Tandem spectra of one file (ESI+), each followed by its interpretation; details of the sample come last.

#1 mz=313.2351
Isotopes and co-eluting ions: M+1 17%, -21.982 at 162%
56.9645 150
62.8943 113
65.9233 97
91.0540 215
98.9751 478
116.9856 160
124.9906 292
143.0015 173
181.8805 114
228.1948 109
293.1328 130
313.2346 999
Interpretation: Ion formula C16H34NaO4+; adduct and structure open. This ion alone may not settle the call. Much of the strong signal is not assigned to this ion. Elutes at 11.0 min. Collision energy 35.

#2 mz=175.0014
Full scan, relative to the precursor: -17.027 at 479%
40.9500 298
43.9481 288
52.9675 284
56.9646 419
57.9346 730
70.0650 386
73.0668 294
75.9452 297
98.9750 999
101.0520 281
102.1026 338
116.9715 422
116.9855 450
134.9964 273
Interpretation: Reads as inorganic or metal-containing ion. Elutes at 11.0 min. Collision energy 35.

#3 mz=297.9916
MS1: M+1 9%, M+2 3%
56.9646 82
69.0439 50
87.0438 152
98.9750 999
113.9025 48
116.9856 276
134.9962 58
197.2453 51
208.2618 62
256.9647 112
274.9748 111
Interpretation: Reads as inorganic or metal-containing ion. Elutes at 11.0 min. Collision energy 35.

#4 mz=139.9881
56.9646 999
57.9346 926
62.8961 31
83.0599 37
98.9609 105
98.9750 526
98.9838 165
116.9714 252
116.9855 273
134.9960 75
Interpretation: Reads as inorganic or metal-containing ion. The spectrum may be mixed. Elutes at 11.0 min. Collision energy 35.

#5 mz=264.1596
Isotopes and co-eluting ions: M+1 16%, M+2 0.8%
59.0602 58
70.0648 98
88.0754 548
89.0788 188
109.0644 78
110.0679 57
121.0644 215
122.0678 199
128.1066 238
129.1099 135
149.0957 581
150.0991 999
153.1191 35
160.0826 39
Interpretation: Ion C15H22NO3+, likely [M+H]+ of C15H21NO3; structure open. Elutes at 11.0 min. Collision energy 35.
Structure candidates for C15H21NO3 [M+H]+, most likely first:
  1-(4-methoxyphenyl)-2-methyl-2-morpholin-4-ylpropan-1-one, COc1ccc(C(=O)C(C)(C)N2CCOCC2)cc1, p=27%
  1-(3-methoxyphenyl)-2-methyl-2-morpholin-4-ylpropan-1-one, COc1cccc(C(=O)C(C)(C)N2CCOCC2)c1, p=5%
  2-(4-methoxyphenyl)-2-methyl-1-morpholin-4-ylpropan-1-one, COc1ccc(C(C)(C)C(=O)N2CCOCC2)cc1, p=4%
  none of these, p=64%
Peaks:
  70.0648 = C4H8N+
  88.0754 = C4H10NO+
  109.0644 = C7H9O+
  121.0644 = C8H9O+
  128.1066 = C7H14NO+
  149.0957 = C10H13O+

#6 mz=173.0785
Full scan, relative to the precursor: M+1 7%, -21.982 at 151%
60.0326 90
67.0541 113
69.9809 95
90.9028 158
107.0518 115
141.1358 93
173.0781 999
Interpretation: Ion formula probably C6H14NaO4+. A better scan would help confirm this. Elutes at 11.0 min. Collision energy 35.

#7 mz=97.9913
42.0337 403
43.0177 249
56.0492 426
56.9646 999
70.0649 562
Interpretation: Not annotated. Elutes at 11.0 min. Collision energy 35.

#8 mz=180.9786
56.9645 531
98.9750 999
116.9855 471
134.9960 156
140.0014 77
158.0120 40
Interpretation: Reads as inorganic or metal-containing ion. The spectrum may be mixed. Elutes at 11.0 min. Collision energy 35.

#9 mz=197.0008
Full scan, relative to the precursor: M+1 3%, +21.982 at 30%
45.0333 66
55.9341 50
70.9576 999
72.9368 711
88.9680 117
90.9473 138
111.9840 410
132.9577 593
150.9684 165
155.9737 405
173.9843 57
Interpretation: Reads as inorganic or metal-containing ion. Elutes at 11.0 min. Collision energy 35.

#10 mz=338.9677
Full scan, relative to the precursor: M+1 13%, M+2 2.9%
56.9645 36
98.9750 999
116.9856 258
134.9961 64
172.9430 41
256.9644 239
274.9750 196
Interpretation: Reads as inorganic or metal-containing ion. Elutes at 11.0 min. Collision energy 35.

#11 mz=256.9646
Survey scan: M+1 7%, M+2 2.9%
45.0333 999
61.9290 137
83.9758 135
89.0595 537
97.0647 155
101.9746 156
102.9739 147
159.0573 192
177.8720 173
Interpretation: Fragments with one fitting formula: 45.0333 C2H5O+. Elutes at 11.0 min. Collision energy 35.

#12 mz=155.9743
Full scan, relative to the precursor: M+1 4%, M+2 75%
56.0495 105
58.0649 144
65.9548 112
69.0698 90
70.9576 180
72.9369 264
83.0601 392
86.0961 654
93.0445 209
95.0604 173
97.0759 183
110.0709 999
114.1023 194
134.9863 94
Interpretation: No annotation. Elutes at 11.0 min. Collision energy 35.

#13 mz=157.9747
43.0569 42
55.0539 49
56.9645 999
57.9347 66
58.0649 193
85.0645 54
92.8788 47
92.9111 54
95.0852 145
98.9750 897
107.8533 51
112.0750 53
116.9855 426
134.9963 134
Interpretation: Reads as inorganic or metal-containing ion. The spectrum may be mixed. Elutes at 11.0 min. Collision energy 35.

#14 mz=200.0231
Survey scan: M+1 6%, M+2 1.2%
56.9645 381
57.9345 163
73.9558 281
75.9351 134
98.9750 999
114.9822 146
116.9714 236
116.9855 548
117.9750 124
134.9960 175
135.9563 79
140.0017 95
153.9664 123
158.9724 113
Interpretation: Reads as inorganic or metal-containing ion. Elutes at 11.0 min. Collision energy 35.

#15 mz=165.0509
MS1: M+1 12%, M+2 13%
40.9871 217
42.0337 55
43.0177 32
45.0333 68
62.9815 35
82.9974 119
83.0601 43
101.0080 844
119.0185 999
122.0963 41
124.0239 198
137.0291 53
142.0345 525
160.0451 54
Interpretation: Probably not a sample metabolite as such: magnesium adduct ion, MgC6H9N2O2+. Elutes at 11.0 min. Collision energy 35.

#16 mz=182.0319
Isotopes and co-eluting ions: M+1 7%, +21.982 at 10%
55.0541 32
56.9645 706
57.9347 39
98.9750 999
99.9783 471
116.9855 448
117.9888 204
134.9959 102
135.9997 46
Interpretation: Reads as inorganic or metal-containing ion. Elutes at 11.0 min. Collision energy 35.

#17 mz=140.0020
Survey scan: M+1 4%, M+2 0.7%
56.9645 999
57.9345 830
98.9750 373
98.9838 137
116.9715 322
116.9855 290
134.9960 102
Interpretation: Reads as inorganic or metal-containing ion. Elutes at 11.0 min. Collision energy 35.

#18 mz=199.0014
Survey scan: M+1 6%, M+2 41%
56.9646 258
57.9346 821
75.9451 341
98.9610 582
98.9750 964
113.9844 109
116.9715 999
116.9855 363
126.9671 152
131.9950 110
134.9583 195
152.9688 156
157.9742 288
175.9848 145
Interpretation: Reads as inorganic or metal-containing ion. Elutes at 11.0 min. Collision energy 35.

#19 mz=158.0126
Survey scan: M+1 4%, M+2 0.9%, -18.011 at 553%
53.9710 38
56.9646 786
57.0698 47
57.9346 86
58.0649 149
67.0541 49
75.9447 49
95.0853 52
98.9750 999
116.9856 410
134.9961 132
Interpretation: Reads as inorganic or metal-containing ion. Elutes at 11.0 min. Collision energy 35.

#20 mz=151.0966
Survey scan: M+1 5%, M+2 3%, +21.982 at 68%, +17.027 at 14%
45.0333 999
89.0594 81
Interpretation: Likely Triethylene glycol, OCCOCCOCCO (C6H14O4, [M+H]+). Likely class: Organooxygen compounds. Elutes at 11.0 min. Collision energy 35.
Structure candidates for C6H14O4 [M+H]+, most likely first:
  Triethylene glycol, OCCOCCOCCO, p=77%
  none of these, p=23%
Peaks:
  45.0333 = C2H5O+
  89.0594 = C4H9O2+ from *CCOCCO

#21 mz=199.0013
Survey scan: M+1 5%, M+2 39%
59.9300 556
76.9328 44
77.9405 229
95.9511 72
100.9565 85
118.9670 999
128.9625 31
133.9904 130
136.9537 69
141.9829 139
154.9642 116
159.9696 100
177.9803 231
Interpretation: Reads as inorganic or metal-containing ion. Elutes at 11.0 min. Collision energy 35.

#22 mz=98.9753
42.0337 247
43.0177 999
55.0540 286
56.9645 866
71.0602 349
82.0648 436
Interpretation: Mass differences fit C2H2O to 56.9645. Elutes at 11.0 min. Collision energy 35.

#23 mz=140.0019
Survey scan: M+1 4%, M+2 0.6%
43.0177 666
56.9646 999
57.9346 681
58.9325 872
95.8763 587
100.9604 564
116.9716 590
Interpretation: Reads as inorganic or metal-containing ion. Elutes at 11.0 min. Collision energy 35.

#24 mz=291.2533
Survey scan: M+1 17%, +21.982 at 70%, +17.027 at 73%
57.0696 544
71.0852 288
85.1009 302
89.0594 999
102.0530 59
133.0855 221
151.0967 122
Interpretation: [M+H]+ of C16H34O4; probably 2-[2-(2-decoxyethoxy)ethoxy]ethanol, CCCCCCCCCCOCCOCCOCCO or a near isomer. Likely class: Organooxygen compounds. Elutes at 11.0 min. Collision energy 35.
Structure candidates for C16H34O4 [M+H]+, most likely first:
  2-[2-(2-decoxyethoxy)ethoxy]ethanol, CCCCCCCCCCOCCOCCOCCO, p=73%
  none of these, p=27%
Peaks:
  57.0696 = C4H9+
  71.0852 = C5H11+
  85.1009 = C6H13+
  151.0967 = C6H15O4+

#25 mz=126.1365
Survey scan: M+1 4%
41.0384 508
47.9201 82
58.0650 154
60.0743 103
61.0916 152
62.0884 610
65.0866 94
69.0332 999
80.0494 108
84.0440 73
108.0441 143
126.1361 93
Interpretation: Not annotated. Elutes at 11.0 min. Collision energy 35.

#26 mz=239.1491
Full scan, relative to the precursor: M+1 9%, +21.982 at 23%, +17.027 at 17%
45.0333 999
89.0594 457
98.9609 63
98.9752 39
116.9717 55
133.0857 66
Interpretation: [M+H]+ of C10H22O6; probably pentaethylene glycol, OCCOCCOCCOCCOCCO or a near isomer. Likely class: Organooxygen compounds. Elutes at 11.0 min. Collision energy 35.
Structure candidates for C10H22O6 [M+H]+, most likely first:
  pentaethylene glycol, OCCOCCOCCOCCOCCO, p=49%
  none of these, p=51%
Peaks:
  45.0333 = C2H5O+
  89.0594 = C4H9O2+
  133.0857 = C6H13O3+

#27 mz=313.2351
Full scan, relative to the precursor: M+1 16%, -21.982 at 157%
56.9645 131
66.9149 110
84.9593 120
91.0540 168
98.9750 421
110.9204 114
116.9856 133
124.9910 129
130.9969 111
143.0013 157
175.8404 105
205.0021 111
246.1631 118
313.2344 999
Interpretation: Ion formula C16H34NaO4+; adduct and structure open. This ion alone may not settle the call. Much of the strong signal is not assigned to this ion. Elutes at 11.0 min. Collision energy 35.

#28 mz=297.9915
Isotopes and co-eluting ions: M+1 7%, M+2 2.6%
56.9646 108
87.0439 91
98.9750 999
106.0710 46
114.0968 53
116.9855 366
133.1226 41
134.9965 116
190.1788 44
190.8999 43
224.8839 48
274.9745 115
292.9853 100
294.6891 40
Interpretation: Reads as inorganic or metal-containing ion. Elutes at 11.0 min. Collision energy 35.

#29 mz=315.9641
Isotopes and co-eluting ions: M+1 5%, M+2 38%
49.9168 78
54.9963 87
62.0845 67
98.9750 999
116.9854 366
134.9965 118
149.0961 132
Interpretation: Reads as inorganic or metal-containing ion. Elutes at 11.0 min. Collision energy 35.

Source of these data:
Organism or sample type: Homo sapiens
Instrument: Thermo Orbitrap Fusion Lumos Tribrid
Method: HILIC positive
Clinical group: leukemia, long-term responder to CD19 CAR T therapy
Material: bone marrow serum
Treatment: CD19 CAR T cell therapy
Time: day 28 after CAR T infusion
Sample: outcome: Long-term responders
Project: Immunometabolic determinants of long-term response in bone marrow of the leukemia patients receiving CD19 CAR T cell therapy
